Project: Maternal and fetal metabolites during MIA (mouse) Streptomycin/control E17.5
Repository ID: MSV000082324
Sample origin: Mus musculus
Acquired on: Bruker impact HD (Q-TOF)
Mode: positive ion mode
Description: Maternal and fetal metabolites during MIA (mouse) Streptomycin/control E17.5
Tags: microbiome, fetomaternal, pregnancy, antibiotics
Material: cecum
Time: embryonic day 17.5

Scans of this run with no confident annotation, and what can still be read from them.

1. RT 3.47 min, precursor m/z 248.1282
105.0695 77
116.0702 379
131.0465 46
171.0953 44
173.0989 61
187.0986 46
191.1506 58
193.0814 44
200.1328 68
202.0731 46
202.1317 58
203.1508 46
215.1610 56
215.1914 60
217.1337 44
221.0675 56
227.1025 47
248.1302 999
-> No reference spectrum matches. Ranked ion formulas (unconfirmed): C14H18NO3+ 0.10. Small ions: 116.0702 C5H10NO2+, 105.0695 C8H9+.

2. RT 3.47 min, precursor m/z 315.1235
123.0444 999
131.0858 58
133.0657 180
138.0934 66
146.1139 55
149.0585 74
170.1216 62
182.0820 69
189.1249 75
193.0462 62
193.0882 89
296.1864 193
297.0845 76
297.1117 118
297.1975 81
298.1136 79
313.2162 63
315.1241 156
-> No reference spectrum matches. No formula scored well. Small ions: 131.0858 C10H11+, 123.0444 C7H7O2+.

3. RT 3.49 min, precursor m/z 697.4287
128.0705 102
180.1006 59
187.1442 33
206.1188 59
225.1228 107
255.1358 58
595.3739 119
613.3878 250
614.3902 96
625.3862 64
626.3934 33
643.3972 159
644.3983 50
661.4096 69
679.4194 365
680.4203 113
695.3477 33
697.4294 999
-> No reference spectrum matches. No formula scored well. Precursor loses H2O to 679.4194, 2 H2O to 661.4096, 3 H2O to 643.3972. Small ions: 128.0705 C6H10NO2+.

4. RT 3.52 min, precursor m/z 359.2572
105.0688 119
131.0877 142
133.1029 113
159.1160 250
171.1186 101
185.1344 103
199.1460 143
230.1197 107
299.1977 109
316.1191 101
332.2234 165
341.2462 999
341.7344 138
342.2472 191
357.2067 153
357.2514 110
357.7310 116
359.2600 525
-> Best ion formula, uncertain: C23H35O3+.

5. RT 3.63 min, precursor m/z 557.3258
335.2364 31
406.3134 52 C25H44NOS+ loss of C3H5NO6
423.3370 52
424.3221 49
441.3480 76
442.3462 35
459.3586 212 C28H47N2O3+ loss of H2O4S
460.3613 63
477.3690 999 C28H49N2O4+ loss of SO3
478.3722 292
479.3773 31
554.2488 35
557.3259 103 C28H49N2O7S+ (precursor)
-> Best ion formula, uncertain: C28H49N2O7S+.

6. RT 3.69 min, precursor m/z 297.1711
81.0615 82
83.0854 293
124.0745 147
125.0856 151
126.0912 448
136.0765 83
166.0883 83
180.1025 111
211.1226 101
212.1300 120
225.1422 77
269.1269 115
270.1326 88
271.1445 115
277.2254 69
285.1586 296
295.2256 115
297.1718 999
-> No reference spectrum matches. No formula scored well. Small ions: 126.0912 C7H12NO+, 83.0854 C6H11+.

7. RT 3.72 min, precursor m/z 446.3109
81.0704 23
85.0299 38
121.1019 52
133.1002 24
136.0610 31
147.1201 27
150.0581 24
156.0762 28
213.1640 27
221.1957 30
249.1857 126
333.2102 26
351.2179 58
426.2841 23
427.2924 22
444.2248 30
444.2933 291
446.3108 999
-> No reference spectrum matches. No formula scored well. Small ions: 156.0762 C6H10N3O2+, 81.0704 C6H9+.

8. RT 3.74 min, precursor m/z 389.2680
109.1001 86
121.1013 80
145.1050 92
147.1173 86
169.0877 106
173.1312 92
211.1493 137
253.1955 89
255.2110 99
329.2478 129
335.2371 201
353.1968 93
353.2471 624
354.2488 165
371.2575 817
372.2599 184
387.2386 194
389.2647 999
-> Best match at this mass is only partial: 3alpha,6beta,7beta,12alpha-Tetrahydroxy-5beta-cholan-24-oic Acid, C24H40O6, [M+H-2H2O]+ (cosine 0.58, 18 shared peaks). Ranked ion formulas (unconfirmed): C24H37O4+ 0.94. Under C24H37O4+: main product ions: 371.2575 C24H35O3+, 353.2471 C24H33O2+, 335.2371 C24H31O+, 329.2478 C22H33O2+, 255.2110 C19H27+, 253.1955 C19H25+, 147.1173 C11H15+, 121.1013 C9H13+. Precursor loses H2O to 371.2575, 2 H2O to 353.2471, 3 H2O to 335.2371, C2H4O2 to 329.2478.

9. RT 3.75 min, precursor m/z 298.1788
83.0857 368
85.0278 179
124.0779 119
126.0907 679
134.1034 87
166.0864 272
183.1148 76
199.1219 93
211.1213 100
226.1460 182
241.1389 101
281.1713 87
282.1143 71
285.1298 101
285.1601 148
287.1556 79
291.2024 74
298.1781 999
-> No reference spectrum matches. No formula scored well. Small ions: 83.0857 C6H11+.

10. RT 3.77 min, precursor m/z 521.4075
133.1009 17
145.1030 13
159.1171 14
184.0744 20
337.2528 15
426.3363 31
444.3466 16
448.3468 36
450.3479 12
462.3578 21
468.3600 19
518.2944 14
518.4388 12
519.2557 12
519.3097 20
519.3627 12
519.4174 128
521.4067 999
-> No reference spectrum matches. No formula scored well. Small ions: 159.1171 C12H15+, 133.1009 C10H13+.

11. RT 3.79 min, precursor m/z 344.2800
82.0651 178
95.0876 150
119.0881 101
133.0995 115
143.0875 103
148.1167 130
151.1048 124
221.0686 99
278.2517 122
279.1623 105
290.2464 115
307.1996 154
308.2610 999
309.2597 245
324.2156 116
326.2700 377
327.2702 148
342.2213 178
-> Best ion formula, uncertain: C19H38NO4+.

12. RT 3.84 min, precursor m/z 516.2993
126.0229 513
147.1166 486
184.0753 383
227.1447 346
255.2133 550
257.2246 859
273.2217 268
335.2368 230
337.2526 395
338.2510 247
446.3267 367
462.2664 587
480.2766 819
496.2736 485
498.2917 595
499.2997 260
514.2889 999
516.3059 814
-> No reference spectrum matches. No formula scored well. Small ions: 147.1166 C11H15+.

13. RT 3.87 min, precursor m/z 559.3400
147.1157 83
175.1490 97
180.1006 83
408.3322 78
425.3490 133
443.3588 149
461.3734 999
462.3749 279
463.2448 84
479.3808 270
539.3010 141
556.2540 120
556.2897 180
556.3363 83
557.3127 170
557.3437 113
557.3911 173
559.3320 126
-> Best ion formula, uncertain: C28H51N2O7S+. A better scan would help confirm this.

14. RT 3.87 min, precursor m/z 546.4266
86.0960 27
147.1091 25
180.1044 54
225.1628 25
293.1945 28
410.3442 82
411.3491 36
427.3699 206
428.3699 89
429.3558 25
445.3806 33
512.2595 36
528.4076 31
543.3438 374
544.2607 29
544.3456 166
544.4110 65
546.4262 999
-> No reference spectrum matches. No formula scored well. Small ions: 86.0960 C5H12N+.

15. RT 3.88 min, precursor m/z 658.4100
524.4211 63
542.4329 130
543.4351 49
560.4429 635 C33H58N3O4+ loss of H2O4S
561.4456 220
562.4496 34
578.4536 999 C33H60N3O5+ loss of SO3
579.4559 376
580.4597 65
658.4102 237 C33H60N3O8S+ (precursor)
-> Best ion formula, uncertain: C33H60N3O8S+.
Possible structures for C33H59N3O8S [M+H]+ (probability): CC(=O)NCCCCNCCCNC(=O)CCC(C)C1CCC2C3C(O)CC4CC(OS(=O)(=O)O)CCC4(C)C3CC(O)C12C (in silico), p=0.08; CC(=O)NCCCNCCCCNC(=O)CCC(C)C1CCC2C3C(O)CC4CC(OS(=O)(=O)O)CCC4(C)C3CC(O)C12C (in silico), p=0.04; CC(=O)NCCCCNCCCNC(=O)CCC(C)C1CCC2C3C(OS(=O)(=O)O)CC4CC(O)CCC4(C)C3CC(O)C12C (in silico), p=0.03; other, p=0.85

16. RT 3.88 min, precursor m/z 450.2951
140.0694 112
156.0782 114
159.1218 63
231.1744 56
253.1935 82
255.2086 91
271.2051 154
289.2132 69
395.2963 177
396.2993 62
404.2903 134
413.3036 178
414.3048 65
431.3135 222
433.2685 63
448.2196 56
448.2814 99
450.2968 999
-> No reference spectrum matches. No formula scored well. Precursor loses NH3 to 433.2685, CH2O2 to 404.2903.

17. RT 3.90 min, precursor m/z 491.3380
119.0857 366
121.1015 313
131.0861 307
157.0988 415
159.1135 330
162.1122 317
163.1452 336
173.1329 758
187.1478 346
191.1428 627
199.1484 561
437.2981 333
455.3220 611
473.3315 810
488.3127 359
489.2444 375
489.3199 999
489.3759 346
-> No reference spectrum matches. No formula scored well. Small ions: 173.1329 C13H17+, 162.1122 C7H16NO3+, 159.1135 C7H15N2O2+, 131.0861 C10H11+, 121.1015 C9H13+, 119.0857 C9H11+.

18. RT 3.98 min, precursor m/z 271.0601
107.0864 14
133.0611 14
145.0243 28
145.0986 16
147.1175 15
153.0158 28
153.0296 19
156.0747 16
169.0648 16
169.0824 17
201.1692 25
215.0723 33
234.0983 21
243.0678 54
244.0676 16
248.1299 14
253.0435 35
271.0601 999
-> Best ion formula, uncertain: C15H11O5+.

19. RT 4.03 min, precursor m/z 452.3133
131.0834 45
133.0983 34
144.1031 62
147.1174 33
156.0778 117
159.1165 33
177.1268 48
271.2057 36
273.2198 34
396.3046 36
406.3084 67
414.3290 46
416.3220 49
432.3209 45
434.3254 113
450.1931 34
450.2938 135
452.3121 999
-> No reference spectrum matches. No formula scored well. Precursor loses CH2O2 to 406.3084. Small ions: 159.1165 C12H15+, 147.1174 C11H15+.

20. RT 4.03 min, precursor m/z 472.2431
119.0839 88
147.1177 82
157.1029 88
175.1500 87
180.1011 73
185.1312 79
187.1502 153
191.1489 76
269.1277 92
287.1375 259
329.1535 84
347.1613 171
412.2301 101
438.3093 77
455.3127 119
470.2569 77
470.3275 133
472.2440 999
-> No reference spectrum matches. No formula scored well.

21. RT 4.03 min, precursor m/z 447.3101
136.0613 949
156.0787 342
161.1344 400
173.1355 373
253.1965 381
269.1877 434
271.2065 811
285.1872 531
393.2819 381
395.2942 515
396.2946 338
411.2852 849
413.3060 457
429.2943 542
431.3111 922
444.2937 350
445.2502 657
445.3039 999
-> The ion is C27H43O5+.

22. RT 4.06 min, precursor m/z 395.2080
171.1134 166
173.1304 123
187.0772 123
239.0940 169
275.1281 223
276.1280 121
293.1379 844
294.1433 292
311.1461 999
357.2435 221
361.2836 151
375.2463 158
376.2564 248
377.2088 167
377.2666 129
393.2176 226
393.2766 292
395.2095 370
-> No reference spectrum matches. No formula scored well. Small ions: 171.1134 C8H15N2O2+.

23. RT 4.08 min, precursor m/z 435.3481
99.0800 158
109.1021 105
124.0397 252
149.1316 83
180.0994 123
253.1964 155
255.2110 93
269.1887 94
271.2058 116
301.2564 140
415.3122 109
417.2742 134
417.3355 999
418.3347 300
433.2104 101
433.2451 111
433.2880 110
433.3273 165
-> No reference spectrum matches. Ranked ion formulas (unconfirmed): C27H47O4+ 0.35. Small ions: 124.0397 C6H6NO2+.

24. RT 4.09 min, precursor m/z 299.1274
107.0497 750 C7H7O+ from *Cc1cccc(O)c1
108.0539 54
121.0639 75 C8H9O+ loss of C10H10O3
121.1034 54
133.0365 51
133.0655 999 C9H9O+ loss of C9H10O3
134.0672 84
145.0652 124 C10H9O+ loss of C8H10O3
149.0582 94
253.1213 93
263.1056 332
264.0909 45
279.1483 52
281.1169 856 C18H17O3+ loss of H2O
281.1742 46
282.1229 200
297.1563 54
299.1271 608 C18H19O4+ (precursor)
-> Likely Enterolactone, O=C1OCC(Cc2cccc(O)c2)C1Cc1cccc(O)c1 (C18H18O4, [M+H]+).
Possible structures for C18H18O4 [M+H]+ (probability): Enterolactone, O=C1OCC(Cc2cccc(O)c2)C1Cc1cccc(O)c1, p=0.86; other, p=0.14

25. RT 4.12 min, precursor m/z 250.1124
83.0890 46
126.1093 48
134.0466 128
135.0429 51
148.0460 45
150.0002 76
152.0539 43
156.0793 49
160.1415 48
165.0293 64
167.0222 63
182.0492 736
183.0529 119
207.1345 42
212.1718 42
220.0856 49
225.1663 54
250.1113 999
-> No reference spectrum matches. No formula scored well. Precursor loses C5H8 to 182.0492.
